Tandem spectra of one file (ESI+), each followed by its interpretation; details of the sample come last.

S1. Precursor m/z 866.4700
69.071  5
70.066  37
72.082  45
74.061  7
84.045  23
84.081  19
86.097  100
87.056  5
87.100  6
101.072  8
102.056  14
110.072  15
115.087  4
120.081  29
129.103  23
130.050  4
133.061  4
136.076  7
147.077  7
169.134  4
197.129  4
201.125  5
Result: Small ions: 147.077 C5H11N2O3+, 136.076 C8H10NO+, 102.056 C4H8NO2+, 101.072 C4H9N2O+, 86.097 C5H12N+, 84.081 C5H10N+, 84.045 C4H6NO+, 74.061 C3H8NO+, 72.082 C4H10N+, 70.066 C4H8N+, 69.071 C5H9+. Often a marker: 86.097 (leucine or isoleucine immonium), 84.081 (lysine or pipecolate immonium), 84.045 (glutamate or glutamine fragment); isomers are possible. tR 488 s.

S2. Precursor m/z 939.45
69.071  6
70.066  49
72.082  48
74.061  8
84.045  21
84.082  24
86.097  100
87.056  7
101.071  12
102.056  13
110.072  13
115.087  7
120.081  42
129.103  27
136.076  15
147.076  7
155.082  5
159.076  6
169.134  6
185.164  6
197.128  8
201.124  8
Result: Small ions: 169.134 C9H17N2O+, 159.076 C6H11N2O3+, 155.082 C7H11N2O2+, 147.076 C5H11N2O3+, 136.076 C8H10NO+, 115.087 C5H11N2O+, 102.056 C4H8NO2+, 101.071 C4H9N2O+, 87.056 C3H7N2O+, 86.097 C5H12N+, 84.082 C5H10N+, 84.045 C4H6NO+, 74.061 C3H8NO+, 72.082 C4H10N+, 70.066 C4H8N+. Often a marker: 136.076 (tyrosine immonium), 86.097 (leucine or isoleucine immonium), 84.082 (lysine or pipecolate immonium); isomers are possible. tR 488 s.

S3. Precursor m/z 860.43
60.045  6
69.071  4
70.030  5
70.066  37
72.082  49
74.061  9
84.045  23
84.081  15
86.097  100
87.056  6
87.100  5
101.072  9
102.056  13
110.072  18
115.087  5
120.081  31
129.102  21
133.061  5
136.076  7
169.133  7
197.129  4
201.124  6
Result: Small ions: 110.072 C5H8N3+, 102.056 C4H8NO2+, 101.072 C4H9N2O+, 87.056 C3H7N2O+, 86.097 C5H12N+, 84.081 C5H10N+, 84.045 C4H6NO+, 74.061 C3H8NO+, 72.082 C4H10N+, 70.066 C4H8N+, 60.045 C2H6NO+. Often a marker: 110.072 (histidine immonium), 86.097 (leucine or isoleucine immonium), 84.081 (lysine or pipecolate immonium); isomers are possible. tR 489 s.

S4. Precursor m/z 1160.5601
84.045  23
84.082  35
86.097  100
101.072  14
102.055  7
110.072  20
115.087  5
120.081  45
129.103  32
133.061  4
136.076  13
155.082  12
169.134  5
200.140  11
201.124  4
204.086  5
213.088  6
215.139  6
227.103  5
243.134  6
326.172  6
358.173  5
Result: Small ions: 169.134 C9H17N2O+, 102.055 C4H8NO2+, 101.072 C4H9N2O+, 86.097 C5H12N+, 84.082 C5H10N+, 84.045 C4H6NO+. Often a marker: 86.097 (leucine or isoleucine immonium), 84.082 (lysine or pipecolate immonium), 84.045 (glutamate or glutamine fragment); isomers are possible. tR 489 s.

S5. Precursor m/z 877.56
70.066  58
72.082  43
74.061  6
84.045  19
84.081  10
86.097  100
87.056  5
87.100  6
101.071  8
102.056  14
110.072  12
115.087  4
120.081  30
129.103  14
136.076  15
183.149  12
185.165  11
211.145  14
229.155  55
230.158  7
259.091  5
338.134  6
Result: Small ions: 136.076 C8H10NO+, 102.056 C4H8NO2+, 101.071 C4H9N2O+, 87.056 C3H7N2O+, 86.097 C5H12N+, 84.081 C5H10N+, 84.045 C4H6NO+, 74.061 C3H8NO+, 72.082 C4H10N+, 70.066 C4H8N+. Often a marker: 86.097 (leucine or isoleucine immonium), 84.045 (glutamate or glutamine fragment), 70.066 (proline immonium); isomers are possible. tR 490 s.

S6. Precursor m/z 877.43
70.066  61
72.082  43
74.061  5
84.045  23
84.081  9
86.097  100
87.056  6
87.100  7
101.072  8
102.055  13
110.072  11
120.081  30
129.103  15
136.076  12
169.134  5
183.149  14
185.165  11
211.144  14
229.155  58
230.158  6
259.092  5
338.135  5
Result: Small ions: 102.055 C4H8NO2+, 101.072 C4H9N2O+, 87.056 C3H7N2O+, 86.097 C5H12N+, 84.081 C5H10N+, 84.045 C4H6NO+, 72.082 C4H10N+, 70.066 C4H8N+. Often a marker: 86.097 (leucine or isoleucine immonium), 84.045 (glutamate or glutamine fragment), 70.066 (proline immonium); isomers are possible. tR 490 s.

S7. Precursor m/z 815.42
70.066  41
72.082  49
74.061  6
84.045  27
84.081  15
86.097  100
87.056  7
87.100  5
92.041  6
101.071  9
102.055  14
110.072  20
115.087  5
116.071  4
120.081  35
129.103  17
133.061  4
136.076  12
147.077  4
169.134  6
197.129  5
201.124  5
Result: Small ions: 102.055 C4H8NO2+, 101.071 C4H9N2O+, 87.056 C3H7N2O+, 86.097 C5H12N+, 84.081 C5H10N+, 84.045 C4H6NO+, 74.061 C3H8NO+, 72.082 C4H10N+, 70.066 C4H8N+. Often a marker: 86.097 (leucine or isoleucine immonium), 84.045 (glutamate or glutamine fragment), 70.066 (proline immonium); isomers are possible. tR 491 s.

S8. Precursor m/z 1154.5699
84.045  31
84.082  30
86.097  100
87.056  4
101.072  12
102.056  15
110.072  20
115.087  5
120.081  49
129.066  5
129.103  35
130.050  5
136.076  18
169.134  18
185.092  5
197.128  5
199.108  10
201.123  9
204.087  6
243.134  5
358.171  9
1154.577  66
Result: Small ions: 169.134 C9H17N2O+, 136.076 C8H10NO+, 129.066 C5H9N2O2+, 115.087 C5H11N2O+, 102.056 C4H8NO2+, 101.072 C4H9N2O+, 86.097 C5H12N+, 84.082 C5H10N+, 84.045 C4H6NO+. Often a marker: 136.076 (tyrosine immonium), 86.097 (leucine or isoleucine immonium), 84.082 (lysine or pipecolate immonium); isomers are possible. tR 491 s.

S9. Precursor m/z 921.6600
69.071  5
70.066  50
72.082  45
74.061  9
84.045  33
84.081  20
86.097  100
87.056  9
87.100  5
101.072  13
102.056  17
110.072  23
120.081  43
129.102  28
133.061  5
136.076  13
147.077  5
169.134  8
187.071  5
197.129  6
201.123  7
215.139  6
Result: Small ions: 136.076 C8H10NO+, 102.056 C4H8NO2+, 101.072 C4H9N2O+, 87.056 C3H7N2O+, 86.097 C5H12N+, 84.081 C5H10N+, 84.045 C4H6NO+, 74.061 C3H8NO+, 72.082 C4H10N+, 70.066 C4H8N+, 69.071 C5H9+. Often a marker: 86.097 (leucine or isoleucine immonium), 84.081 (lysine or pipecolate immonium), 84.045 (glutamate or glutamine fragment); isomers are possible. tR 491 s.

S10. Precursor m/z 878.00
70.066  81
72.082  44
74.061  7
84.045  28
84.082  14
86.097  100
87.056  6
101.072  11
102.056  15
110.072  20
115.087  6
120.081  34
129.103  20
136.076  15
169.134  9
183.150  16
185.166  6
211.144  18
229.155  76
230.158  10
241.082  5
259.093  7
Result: Small ions: 136.076 C8H10NO+, 115.087 C5H11N2O+, 102.056 C4H8NO2+, 101.072 C4H9N2O+, 87.056 C3H7N2O+, 86.097 C5H12N+, 84.082 C5H10N+, 84.045 C4H6NO+, 74.061 C3H8NO+, 72.082 C4H10N+, 70.066 C4H8N+. Often a marker: 86.097 (leucine or isoleucine immonium), 84.045 (glutamate or glutamine fragment), 70.066 (proline immonium); isomers are possible. tR 492 s.

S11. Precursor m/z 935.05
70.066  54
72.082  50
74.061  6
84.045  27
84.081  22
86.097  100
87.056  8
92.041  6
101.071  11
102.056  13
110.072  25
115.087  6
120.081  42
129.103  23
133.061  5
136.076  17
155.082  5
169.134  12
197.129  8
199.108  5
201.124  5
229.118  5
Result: Small ions: 155.082 C7H11N2O2+, 115.087 C5H11N2O+, 110.072 C5H8N3+, 102.056 C4H8NO2+, 101.071 C4H9N2O+, 87.056 C3H7N2O+, 86.097 C5H12N+, 84.081 C5H10N+, 84.045 C4H6NO+, 74.061 C3H8NO+, 72.082 C4H10N+, 70.066 C4H8N+. Often a marker: 110.072 (histidine immonium), 86.097 (leucine or isoleucine immonium), 84.081 (lysine or pipecolate immonium); isomers are possible. tR 492 s.

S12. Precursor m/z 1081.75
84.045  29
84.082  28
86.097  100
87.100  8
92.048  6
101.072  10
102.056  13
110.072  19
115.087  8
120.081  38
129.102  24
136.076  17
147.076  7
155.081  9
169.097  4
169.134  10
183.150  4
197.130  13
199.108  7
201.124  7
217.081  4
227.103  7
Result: Small ions: 147.076 C5H11N2O3+, 115.087 C5H11N2O+, 102.056 C4H8NO2+, 101.072 C4H9N2O+, 86.097 C5H12N+, 84.082 C5H10N+, 84.045 C4H6NO+. Often a marker: 86.097 (leucine or isoleucine immonium), 84.082 (lysine or pipecolate immonium), 84.045 (glutamate or glutamine fragment); isomers are possible. tR 492 s.

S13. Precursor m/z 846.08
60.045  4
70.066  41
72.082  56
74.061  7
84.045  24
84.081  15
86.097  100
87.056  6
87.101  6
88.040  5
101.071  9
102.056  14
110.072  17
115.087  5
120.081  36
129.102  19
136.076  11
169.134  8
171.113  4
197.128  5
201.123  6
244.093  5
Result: Small ions: 102.056 C4H8NO2+, 101.071 C4H9N2O+, 88.040 C3H6NO2+, 87.056 C3H7N2O+, 86.097 C5H12N+, 84.081 C5H10N+, 84.045 C4H6NO+, 74.061 C3H8NO+, 72.082 C4H10N+, 70.066 C4H8N+. Often a marker: 86.097 (leucine or isoleucine immonium), 84.081 (lysine or pipecolate immonium), 84.045 (glutamate or glutamine fragment); isomers are possible. tR 493 s.

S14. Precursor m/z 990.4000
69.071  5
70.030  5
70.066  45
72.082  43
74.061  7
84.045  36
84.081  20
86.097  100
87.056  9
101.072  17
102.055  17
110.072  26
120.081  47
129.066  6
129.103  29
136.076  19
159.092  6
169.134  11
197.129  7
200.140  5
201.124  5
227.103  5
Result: Small ions: 159.092 C10H11N2+, 136.076 C8H10NO+, 129.066 C5H9N2O2+, 110.072 C5H8N3+, 102.055 C4H8NO2+, 101.072 C4H9N2O+, 87.056 C3H7N2O+, 86.097 C5H12N+, 84.081 C5H10N+, 84.045 C4H6NO+, 74.061 C3H8NO+, 72.082 C4H10N+, 70.066 C4H8N+, 70.030 C3H4NO+, 69.071 C5H9+. Often a marker: 136.076 (tyrosine immonium), 110.072 (histidine immonium), 86.097 (leucine or isoleucine immonium); isomers are possible. tR 493 s.

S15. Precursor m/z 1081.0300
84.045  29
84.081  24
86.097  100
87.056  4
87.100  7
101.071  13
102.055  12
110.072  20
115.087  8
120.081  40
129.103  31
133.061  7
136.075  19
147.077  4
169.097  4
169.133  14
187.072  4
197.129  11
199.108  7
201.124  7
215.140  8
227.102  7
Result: Small ions: 115.087 C5H11N2O+, 110.072 C5H8N3+, 102.055 C4H8NO2+, 101.071 C4H9N2O+, 86.097 C5H12N+, 84.081 C5H10N+, 84.045 C4H6NO+. Often a marker: 110.072 (histidine immonium), 86.097 (leucine or isoleucine immonium), 84.081 (lysine or pipecolate immonium); isomers are possible. tR 493 s.

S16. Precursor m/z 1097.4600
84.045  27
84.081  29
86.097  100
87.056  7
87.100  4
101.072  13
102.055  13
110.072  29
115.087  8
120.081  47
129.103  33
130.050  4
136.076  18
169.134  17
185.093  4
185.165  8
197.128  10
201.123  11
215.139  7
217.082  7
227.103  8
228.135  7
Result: Small ions: 115.087 C5H11N2O+, 110.072 C5H8N3+, 102.055 C4H8NO2+, 101.072 C4H9N2O+, 87.056 C3H7N2O+, 86.097 C5H12N+, 84.081 C5H10N+, 84.045 C4H6NO+. Often a marker: 110.072 (histidine immonium), 86.097 (leucine or isoleucine immonium), 84.081 (lysine or pipecolate immonium); isomers are possible. tR 493 s.

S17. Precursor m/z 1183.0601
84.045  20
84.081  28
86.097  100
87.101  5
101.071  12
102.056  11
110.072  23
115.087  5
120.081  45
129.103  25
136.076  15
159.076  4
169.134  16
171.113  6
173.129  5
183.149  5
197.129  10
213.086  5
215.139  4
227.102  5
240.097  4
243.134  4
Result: Small ions: 173.129 C8H17N2O2+, 171.113 C8H15N2O2+, 136.076 C8H10NO+, 102.056 C4H8NO2+, 101.071 C4H9N2O+, 86.097 C5H12N+, 84.081 C5H10N+, 84.045 C4H6NO+. Often a marker: 136.076 (tyrosine immonium), 86.097 (leucine or isoleucine immonium), 84.081 (lysine or pipecolate immonium); isomers are possible. tR 494 s.

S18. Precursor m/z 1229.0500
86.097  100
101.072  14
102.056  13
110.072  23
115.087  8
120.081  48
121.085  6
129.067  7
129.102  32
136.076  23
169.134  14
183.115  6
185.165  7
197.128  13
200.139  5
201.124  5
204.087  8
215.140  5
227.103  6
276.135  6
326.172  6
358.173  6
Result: Small ions: 115.087 C5H11N2O+, 110.072 C5H8N3+, 102.056 C4H8NO2+, 101.072 C4H9N2O+, 86.097 C5H12N+. Often a marker: 110.072 (histidine immonium), 86.097 (leucine or isoleucine immonium); isomers are possible. tR 494 s.

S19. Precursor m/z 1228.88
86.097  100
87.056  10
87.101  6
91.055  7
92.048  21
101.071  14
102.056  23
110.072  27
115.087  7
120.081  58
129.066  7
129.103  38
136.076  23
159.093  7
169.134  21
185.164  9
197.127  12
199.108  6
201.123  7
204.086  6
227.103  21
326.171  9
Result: Small ions: 169.134 C9H17N2O+, 159.093 C10H11N2+, 129.066 C5H9N2O2+, 115.087 C5H11N2O+, 102.056 C4H8NO2+, 101.071 C4H9N2O+, 91.055 C7H7+, 87.056 C3H7N2O+, 86.097 C5H12N+. Often a marker: 86.097 (leucine or isoleucine immonium); isomers are possible. tR 495 s.

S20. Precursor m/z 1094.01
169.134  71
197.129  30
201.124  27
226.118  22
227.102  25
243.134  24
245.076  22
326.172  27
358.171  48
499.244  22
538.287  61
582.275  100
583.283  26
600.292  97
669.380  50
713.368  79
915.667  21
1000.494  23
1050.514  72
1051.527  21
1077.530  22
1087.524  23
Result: Small ions: 169.134 C9H17N2O+. tR 495 s.

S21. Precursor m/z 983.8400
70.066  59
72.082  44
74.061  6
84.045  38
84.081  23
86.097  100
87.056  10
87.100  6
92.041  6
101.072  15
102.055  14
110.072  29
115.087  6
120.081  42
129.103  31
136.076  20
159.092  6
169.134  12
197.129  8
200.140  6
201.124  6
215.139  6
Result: Small ions: 169.134 C9H17N2O+, 159.092 C10H11N2+, 115.087 C5H11N2O+, 102.055 C4H8NO2+, 101.072 C4H9N2O+, 87.056 C3H7N2O+, 86.097 C5H12N+, 84.081 C5H10N+, 84.045 C4H6NO+, 74.061 C3H8NO+, 72.082 C4H10N+, 70.066 C4H8N+. Often a marker: 86.097 (leucine or isoleucine immonium), 84.081 (lysine or pipecolate immonium), 84.045 (glutamate or glutamine fragment); isomers are possible. tR 495 s.

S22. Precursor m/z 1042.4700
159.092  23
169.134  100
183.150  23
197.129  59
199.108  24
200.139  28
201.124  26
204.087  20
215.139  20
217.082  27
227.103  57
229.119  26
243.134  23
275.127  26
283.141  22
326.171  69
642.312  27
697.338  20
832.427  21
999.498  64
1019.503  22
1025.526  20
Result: Small ions: 169.134 C9H17N2O+, 159.092 C10H11N2+. Often a marker: 159.092 (tryptophan immonium); isomers are possible. tR 496 s.

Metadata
Sample origin: Nostoc punctiforme
Instrument: Q Exactive
Preparation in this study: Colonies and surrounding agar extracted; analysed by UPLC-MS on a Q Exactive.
Genotype: pks2 knockout
Strain: ATCC 29133 (PCC 73102)
Title: Nostoc punctiforme ATCC 29133
Repository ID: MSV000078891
